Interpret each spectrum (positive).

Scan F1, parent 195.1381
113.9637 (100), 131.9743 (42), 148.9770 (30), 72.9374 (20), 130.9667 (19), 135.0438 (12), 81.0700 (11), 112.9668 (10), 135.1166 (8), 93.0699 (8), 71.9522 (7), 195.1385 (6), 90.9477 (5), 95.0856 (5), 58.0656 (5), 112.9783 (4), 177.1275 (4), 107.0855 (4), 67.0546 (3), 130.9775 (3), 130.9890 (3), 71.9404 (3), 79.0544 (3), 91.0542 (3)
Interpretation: Ion C12H19O2+, likely [M+H]+ of C12H18O2; structure open. Some main peaks are unassigned, so the spectrum may be mixed. It comes off at 4.5 min.

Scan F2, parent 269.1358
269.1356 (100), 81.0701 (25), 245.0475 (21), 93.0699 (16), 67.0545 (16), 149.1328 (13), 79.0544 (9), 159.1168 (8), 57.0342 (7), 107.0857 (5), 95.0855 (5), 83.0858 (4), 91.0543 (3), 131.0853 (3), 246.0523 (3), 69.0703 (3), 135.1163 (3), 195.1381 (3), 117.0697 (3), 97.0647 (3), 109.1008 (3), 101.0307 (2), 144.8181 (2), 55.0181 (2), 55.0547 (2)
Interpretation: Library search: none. No confident formula. Small ions: 159.1168 C12H15+, 131.0853 C10H11+, 117.0697 C9H9+, 109.1008 C8H13+, 107.0857 C8H11+, 97.0647 C6H9O+, 95.0855 C7H11+, 93.0699 C7H9+, 91.0543 C7H7+, 83.0858 C6H11+, 81.0701 C6H9+, 79.0544 C6H7+, 69.0703 C5H9+, 67.0545 C5H7+, 55.0547 C4H7+, 55.0181 C3H3O+. It comes off at 4.5 min.

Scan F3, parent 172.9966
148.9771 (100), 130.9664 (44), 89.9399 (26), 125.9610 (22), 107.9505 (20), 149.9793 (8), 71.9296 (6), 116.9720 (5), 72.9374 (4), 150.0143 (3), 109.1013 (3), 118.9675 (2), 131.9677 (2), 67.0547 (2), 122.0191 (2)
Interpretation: Likely inorganic or metal-containing ion. Estimated probability 0.80. It comes off at 4.5 min.

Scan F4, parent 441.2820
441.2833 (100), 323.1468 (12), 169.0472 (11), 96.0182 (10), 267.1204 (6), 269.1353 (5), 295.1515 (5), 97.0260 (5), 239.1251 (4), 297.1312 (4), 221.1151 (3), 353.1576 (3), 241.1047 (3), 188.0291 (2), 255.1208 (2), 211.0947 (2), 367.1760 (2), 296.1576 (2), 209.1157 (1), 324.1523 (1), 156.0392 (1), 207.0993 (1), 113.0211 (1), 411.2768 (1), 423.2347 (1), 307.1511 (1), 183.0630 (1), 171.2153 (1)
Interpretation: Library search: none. Candidate ion formulas, none certain: C22H42NaO7+ 0.10. It comes off at 4.6 min.

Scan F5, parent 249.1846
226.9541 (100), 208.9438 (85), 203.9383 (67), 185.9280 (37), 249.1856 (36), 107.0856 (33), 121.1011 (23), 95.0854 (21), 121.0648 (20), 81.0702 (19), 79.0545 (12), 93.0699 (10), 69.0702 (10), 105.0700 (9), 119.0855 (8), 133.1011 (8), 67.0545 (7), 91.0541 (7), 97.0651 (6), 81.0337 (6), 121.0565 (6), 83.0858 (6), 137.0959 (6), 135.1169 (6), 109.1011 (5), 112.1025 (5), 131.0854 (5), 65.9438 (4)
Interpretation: Tentative composition C16H25O2+. Some main peaks are unassigned, so the spectrum may be mixed. It comes off at 4.6 min.

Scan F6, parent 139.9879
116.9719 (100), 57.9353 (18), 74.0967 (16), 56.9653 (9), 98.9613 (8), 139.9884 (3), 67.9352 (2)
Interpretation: Likely inorganic or metal-containing ion. Estimated probability 0.80. It comes off at 4.6 min.

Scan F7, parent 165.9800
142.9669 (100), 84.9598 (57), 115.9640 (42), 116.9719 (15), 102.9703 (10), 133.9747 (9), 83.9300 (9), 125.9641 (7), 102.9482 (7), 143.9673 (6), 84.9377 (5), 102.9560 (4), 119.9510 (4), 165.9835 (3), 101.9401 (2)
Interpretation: Likely inorganic or metal-containing ion. Estimated probability 0.80. It comes off at 4.6 min.

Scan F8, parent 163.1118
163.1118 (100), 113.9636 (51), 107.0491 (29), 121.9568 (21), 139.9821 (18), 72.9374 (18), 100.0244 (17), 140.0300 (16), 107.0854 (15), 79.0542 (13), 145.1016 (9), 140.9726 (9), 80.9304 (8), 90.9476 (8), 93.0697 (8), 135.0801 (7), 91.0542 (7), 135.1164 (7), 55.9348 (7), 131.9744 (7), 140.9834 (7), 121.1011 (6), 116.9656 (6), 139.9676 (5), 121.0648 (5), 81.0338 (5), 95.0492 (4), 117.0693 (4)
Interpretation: The ion is C11H15O+. It comes off at 4.6 min.

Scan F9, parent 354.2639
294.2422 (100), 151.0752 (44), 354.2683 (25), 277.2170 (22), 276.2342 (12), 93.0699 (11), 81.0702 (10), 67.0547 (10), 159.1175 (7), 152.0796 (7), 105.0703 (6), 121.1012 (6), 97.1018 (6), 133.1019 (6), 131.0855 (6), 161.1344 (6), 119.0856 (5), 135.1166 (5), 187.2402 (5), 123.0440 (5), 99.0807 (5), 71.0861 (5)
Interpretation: Tentative composition C20H36NO4+. Estimated probability 0.80. It comes off at 4.7 min.
Assigned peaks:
  67.0547 = C5H7+
  71.0861 = C5H11+
  81.0702 = C6H9+
  93.0699 = C7H9+
  97.1018 = C7H13+
  99.0807 = C6H11O+
  105.0703 = C8H9+
  119.0856 = C9H11+
  121.1012 = C9H13+
  123.0440 = C7H7O2+
  131.0855 = C10H11+
  133.1019 = C10H13+
  135.1166 = C10H15+
  151.0752 = C9H11O2+
  159.1175 = C12H15+
  277.2170 = C18H29O2+ (loss of C2H7NO2)
  294.2422 = C18H32NO2+ (loss of C2H4O2)

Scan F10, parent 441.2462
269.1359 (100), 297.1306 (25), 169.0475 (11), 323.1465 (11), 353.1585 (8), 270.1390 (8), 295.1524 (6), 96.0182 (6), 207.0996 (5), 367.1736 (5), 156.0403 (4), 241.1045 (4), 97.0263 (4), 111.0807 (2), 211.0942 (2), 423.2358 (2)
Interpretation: Ion C21H38NaO8+, likely [M+Na]+ of C21H38O8; structure open. This scan alone may not settle the call. Estimated probability 0.74. It comes off at 4.7 min.
Assigned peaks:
  169.0475 = C6H10NaO4+
  207.0996 = C10H16NaO3+
  269.1359 = C12H22NaO5+
  295.1524 = C14H24NaO5+
  297.1306 = C13H22NaO6+
  323.1465 = C15H24NaO6+
  367.1736 = C17H28NaO7+ (loss of C4H10O)

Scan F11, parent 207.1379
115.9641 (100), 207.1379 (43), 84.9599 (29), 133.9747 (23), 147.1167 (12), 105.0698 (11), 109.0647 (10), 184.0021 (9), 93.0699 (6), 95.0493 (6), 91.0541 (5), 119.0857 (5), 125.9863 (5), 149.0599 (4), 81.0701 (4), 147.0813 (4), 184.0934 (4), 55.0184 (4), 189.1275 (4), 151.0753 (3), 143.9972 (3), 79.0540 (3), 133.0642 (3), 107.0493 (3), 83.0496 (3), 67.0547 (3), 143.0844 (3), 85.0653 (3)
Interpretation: Tentative composition C13H19O2+. Some main peaks are unassigned, so the spectrum may be mixed. It comes off at 4.7 min.

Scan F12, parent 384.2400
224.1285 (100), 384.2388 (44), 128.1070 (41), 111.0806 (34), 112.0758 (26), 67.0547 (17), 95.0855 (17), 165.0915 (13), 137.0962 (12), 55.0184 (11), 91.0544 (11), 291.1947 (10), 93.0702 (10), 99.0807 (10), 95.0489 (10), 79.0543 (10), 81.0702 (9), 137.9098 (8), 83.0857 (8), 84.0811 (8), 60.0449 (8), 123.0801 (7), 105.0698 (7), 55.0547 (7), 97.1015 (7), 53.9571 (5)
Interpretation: Tentative composition C20H34NO6+. Estimated probability 0.50. It comes off at 4.7 min.
Assigned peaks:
  55.0184 = C3H3O+
  55.0547 = C4H7+
  60.0449 = C2H6NO+
  67.0547 = C5H7+
  79.0543 = C6H7+
  81.0702 = C6H9+
  83.0857 = C6H11+
  84.0811 = C5H10N+
  91.0544 = C7H7+
  93.0702 = C7H9+
  95.0489 = C6H7O+
  95.0855 = C7H11+
  97.1015 = C7H13+
  99.0807 = C6H11O+
  105.0698 = C8H9+
  111.0806 = C7H11O+
  112.0758 = C6H10NO+
  123.0801 = C8H11O+
  128.1070 = C7H14NO+
  137.0962 = C9H13O+
  165.0915 = C10H13O2+
  224.1285 = C12H18NO3+
  291.1947 = C18H27O3+ (loss of C2H7NO3)
  384.2388 = C20H34NO6+ (precursor)

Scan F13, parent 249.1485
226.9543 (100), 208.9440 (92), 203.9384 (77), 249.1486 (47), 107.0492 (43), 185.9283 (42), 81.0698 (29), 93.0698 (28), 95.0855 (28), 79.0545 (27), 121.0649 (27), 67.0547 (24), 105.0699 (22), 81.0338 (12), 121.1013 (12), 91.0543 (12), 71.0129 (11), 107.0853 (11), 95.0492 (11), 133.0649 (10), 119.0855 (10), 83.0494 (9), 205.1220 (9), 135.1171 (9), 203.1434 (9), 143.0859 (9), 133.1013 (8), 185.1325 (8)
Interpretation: Tentative composition C15H21O3+. This ion alone may not settle the call. It comes off at 4.7 min.

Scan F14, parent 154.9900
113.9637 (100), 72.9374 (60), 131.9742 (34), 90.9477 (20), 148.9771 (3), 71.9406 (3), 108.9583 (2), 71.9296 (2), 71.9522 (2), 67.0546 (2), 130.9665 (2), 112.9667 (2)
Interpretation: Likely inorganic or metal-containing ion. Estimated probability 0.80. It comes off at 4.8 min.

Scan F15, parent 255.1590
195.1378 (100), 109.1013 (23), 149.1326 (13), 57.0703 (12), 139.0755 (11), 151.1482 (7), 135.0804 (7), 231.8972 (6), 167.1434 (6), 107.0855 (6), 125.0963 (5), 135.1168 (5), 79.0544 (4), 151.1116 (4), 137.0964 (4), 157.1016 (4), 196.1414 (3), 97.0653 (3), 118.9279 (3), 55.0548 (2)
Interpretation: Ion C14H23O4+, likely [M+H]+ of C14H22O4; structure open. Estimated probability 0.89. It comes off at 4.8 min.
Assigned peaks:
  57.0703 = C4H9+
  79.0544 = C6H7+
  107.0855 = C8H11+
  109.1013 = C8H13+
  125.0963 = C8H13O+
  135.0804 = C9H11O+
  135.1168 = C10H15+
  139.0755 = C8H11O2+
  149.1326 = C11H17+
  151.1482 = C11H19+
  167.1434 = C11H19O+ (loss of C3H4O3)
  195.1378 = C12H19O2+ (loss of C2H4O2)

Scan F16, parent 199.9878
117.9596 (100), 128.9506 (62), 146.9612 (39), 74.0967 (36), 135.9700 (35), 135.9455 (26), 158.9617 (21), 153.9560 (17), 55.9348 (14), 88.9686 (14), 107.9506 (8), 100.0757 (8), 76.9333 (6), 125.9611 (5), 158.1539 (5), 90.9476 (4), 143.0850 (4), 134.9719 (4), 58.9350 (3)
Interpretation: Likely inorganic or metal-containing ion. Estimated probability 0.80. It comes off at 4.8 min.

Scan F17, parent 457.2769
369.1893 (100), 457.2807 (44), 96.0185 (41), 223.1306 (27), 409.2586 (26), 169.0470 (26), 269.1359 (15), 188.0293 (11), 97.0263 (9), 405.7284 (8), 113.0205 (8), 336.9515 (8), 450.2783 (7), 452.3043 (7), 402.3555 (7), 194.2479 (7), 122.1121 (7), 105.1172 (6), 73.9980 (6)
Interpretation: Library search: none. Candidate ion formulas, none certain: C22H42NaO8+ 0.40. It comes off at 4.8 min.

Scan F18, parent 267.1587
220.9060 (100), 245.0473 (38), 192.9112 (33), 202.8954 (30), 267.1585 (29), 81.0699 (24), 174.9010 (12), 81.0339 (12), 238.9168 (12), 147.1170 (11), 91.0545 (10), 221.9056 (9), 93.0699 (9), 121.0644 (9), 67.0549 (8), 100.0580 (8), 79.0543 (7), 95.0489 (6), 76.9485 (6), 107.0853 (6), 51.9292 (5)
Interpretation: Tentative composition C15H23O4+. This ion alone may not settle the call. Some main peaks are unassigned, so the spectrum may be mixed. It comes off at 4.8 min.

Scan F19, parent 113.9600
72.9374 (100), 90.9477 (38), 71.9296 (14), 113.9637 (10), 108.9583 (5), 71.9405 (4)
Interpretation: Likely inorganic or metal-containing ion. Estimated probability 0.80. It comes off at 4.9 min.

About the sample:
Organism or sample type: Mus musculus
Acquired on: Q Exactive
Run details: sex: female; material: ovary; method: C18 reverse phase, positive ESI, Q Exactive; extract: methanol-water (1:1)
Dataset: ABX 3D Mouse Plates 17-21
Repository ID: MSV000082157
